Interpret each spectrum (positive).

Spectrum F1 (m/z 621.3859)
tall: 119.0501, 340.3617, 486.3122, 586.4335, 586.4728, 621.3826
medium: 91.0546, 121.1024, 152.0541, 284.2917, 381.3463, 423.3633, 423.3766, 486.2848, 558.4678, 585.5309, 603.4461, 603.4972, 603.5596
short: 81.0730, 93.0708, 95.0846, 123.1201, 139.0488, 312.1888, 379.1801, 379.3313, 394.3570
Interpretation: Fragments with one fitting formula: 121.1024 C9H13+, 93.0708 C7H9+, 91.0546 C7H7+. Commonly read as 91.0546 (benzyl or tropylium), though other structures fit. Retention time: 9.9 min.

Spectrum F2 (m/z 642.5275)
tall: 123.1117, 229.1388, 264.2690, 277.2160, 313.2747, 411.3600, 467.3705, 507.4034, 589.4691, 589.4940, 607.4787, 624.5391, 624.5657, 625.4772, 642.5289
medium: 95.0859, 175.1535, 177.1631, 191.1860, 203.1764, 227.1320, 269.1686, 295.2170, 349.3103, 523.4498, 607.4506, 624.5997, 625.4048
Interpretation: Fragments with one fitting formula: 95.0859 C7H11+. Retention time: 9.9 min.

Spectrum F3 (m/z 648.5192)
tall: 333.2350, 337.2765, 613.4782 [C39H65O5+]
medium: 81.0725, 107.0850 [C8H11+], 109.1027 [C8H13+], 123.1205, 175.1477 [C13H19+], 205.1608, 241.1953 [C18H25+], 259.2067 [C18H27O+], 277.2195, 351.2475, 351.2665 [C25H35O+], 531.4030 [C33H55O5+], 631.5097, 648.5171 [precursor]
short: 93.0702, 95.0853, 97.1018 [C7H13+], 133.1027 [C10H13+], 179.1398, 181.1211, 183.1193, 199.1508, 335.2551, 573.4557 [C36H61O5+], 630.4771
Interpretation: Best ion formula, uncertain: C39H70NO6+. Retention time: 9.9 min.

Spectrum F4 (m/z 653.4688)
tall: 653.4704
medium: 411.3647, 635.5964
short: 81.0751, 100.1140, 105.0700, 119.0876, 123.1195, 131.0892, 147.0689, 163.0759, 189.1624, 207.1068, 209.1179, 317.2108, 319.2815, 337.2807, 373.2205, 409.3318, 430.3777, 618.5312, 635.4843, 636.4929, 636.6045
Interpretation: Best ion formula, uncertain: C39H66NaO6+. Another ion of the same compound would help confirm this. Retention time: 10.0 min.

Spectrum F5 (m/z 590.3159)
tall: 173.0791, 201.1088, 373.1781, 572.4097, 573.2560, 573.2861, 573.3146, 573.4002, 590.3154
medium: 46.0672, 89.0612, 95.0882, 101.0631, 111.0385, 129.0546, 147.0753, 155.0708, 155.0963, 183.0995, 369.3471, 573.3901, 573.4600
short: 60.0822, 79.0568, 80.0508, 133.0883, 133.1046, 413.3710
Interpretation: Fragments with one fitting formula: 147.0753 C5H11N2O3+, 89.0612 C4H9O2+. Commonly read as 89.0612 (polyethylene glycol unit), though other structures fit. Retention time: 10.0 min.

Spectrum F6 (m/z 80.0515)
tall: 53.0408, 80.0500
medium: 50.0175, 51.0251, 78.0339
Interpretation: The ion is C5H6N+. Retention time: 10.0 min.

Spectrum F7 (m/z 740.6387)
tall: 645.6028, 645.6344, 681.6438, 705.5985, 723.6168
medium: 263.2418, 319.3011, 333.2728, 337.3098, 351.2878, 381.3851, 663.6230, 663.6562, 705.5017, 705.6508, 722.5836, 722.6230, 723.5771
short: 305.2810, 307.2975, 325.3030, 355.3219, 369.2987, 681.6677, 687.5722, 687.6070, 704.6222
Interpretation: Neutral losses: NH3 to 723.6168, H2O + NH3 to 705.5985. Retention time: 10.1 min.

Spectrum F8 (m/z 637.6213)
tall: 355.3678 [C22H47N2O+], 381.3828 [C24H49N2O+], 619.6104 [C40H79N2O2+], 637.6234 [precursor]
medium: 100.1127 [C6H14N+], 338.3429 [C22H44NO+], 364.3534
Interpretation: C40H81N2O3+; most likely C40H80N2O3 as [M+H]+. No structure assigned. Retention time: 10.1 min.
Possible structures for C40H80N2O3 [M+H]+ (probability): CCCCCCCCCCCCCCCC(=O)NCCCCCCNC(=O)CCCCCCCCCCC(O)CCCCCC (in silico) 6%; CCCCCCCCCCCCCCCC(=O)NCCCCCCNC(=O)CC(O)CCCCCCCCCCCCCCC (in silico) 4%; something else 90%

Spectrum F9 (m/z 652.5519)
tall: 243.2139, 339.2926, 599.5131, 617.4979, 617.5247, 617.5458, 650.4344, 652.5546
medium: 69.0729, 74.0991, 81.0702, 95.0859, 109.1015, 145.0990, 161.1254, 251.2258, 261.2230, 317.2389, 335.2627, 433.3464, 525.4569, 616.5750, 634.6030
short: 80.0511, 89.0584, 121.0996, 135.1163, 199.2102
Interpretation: The ion is C39H74NO6+. This scan alone may not settle the call. Retention time: 10.2 min.

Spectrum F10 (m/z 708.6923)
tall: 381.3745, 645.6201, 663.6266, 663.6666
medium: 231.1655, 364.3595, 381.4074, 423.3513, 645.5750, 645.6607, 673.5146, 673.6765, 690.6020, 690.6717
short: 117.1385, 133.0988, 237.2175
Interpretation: Ranked ion formulas (unconfirmed): C45H90NO4+ (64% of fragment height). Retention time: 10.2 min.

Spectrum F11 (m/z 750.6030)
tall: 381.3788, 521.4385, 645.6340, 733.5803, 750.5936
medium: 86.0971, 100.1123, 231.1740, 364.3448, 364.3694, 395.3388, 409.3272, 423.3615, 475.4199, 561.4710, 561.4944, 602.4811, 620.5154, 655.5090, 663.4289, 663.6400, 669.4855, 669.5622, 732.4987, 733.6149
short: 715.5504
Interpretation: Neutral losses: NH3 to 733.5803. Fragments with one fitting formula: 100.1123 C6H14N+, 86.0971 C5H12N+. Retention time: 10.2 min.

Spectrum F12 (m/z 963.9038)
tall: 645.5995 [C39H81O6+], 645.6263 [C42H81N2O2+], 663.6312 [C43H83O4+], 945.8572, 945.9007 [C60H117N2O5+], 963.9036 [precursor]
medium: 100.1131 [C6H14N+], 360.2429
Interpretation: Best ion formula, uncertain: C60H119N2O6+. Another ion of the same compound would help confirm this. Retention time: 10.2 min.

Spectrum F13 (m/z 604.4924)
tall: 177.1265 [C12H17O+], 207.1018 [C12H15O3+], 263.1627 [C16H23O3+], 381.3541 [C28H45+], 395.3587, 395.3711 [C29H47+], 475.2246, 586.4507, 604.4869 [precursor]
medium: 87.0432 [C4H7O2+], 95.0842 [C7H11+], 107.0502 [C7H7O+], 111.1157 [C8H15+], 121.0649 [C8H9O+], 147.1124, 159.1142, 163.0734, 195.0329, 201.1617, 334.2523, 352.2453 [C20H34NO4+], 373.3089 [C25H41O2+], 507.4233 [C35H55O2+], 531.3049
short: 71.0883, 109.1008, 213.1705, 219.1314
Interpretation: Best ion formula, uncertain: C37H66NO5+. Retention time: 10.3 min.

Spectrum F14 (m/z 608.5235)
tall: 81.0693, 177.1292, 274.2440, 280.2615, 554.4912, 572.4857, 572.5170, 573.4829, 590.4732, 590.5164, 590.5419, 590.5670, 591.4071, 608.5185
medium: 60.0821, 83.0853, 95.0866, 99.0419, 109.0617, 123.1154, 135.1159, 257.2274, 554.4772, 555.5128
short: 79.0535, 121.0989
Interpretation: Neutral losses: H2O to 590.5164, 3 H2O to 554.4912. Fragments with one fitting formula: 95.0866 C7H11+, 83.0853 C6H11+, 60.0821 C3H10N+. Retention time: 10.3 min.

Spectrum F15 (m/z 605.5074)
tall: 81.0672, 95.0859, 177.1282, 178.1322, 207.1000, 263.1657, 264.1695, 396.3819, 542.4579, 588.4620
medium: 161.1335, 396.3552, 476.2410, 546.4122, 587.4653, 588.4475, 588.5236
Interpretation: Fragments with one fitting formula: 161.1335 C12H17+, 95.0859 C7H11+. Retention time: 10.3 min.

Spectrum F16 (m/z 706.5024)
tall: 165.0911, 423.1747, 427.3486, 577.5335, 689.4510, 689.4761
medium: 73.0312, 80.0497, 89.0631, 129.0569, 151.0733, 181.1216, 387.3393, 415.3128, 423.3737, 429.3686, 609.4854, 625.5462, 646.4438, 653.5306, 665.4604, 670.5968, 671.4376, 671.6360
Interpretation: Neutral losses: NH3 to 689.4761. Fragments with one fitting formula: 80.0497 C5H6N+. Retention time: 10.3 min.

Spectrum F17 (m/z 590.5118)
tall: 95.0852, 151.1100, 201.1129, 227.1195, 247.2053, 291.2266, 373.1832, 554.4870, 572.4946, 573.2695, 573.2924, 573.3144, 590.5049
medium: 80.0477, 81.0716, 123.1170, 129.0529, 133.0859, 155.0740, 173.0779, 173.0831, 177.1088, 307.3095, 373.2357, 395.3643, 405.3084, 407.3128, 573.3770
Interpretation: Fragments with one fitting formula: 123.1170 C9H15+. Retention time: 10.3 min.

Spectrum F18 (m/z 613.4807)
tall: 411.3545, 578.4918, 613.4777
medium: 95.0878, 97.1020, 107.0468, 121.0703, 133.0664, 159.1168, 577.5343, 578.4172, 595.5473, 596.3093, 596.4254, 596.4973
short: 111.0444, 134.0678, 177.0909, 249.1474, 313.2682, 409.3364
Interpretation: Best ion formula, uncertain: C39H65O5+. Another ion of the same compound would help confirm this. Retention time: 10.3 min.

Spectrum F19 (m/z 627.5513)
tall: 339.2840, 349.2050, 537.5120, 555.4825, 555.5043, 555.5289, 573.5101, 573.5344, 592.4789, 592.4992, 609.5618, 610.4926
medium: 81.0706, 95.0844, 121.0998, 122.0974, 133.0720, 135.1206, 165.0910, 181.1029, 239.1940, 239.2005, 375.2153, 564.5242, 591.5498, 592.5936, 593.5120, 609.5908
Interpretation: Fragments with one fitting formula: 122.0974 C8H12N+, 81.0706 C6H9+. Retention time: 10.3 min.

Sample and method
Source given for the study: unidentified soil organisms
Mass spectrometer: TripleTOF 5600
Study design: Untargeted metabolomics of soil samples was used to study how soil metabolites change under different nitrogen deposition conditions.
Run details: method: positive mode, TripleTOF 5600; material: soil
Project: Nitrogen deposition soil samples
MassIVE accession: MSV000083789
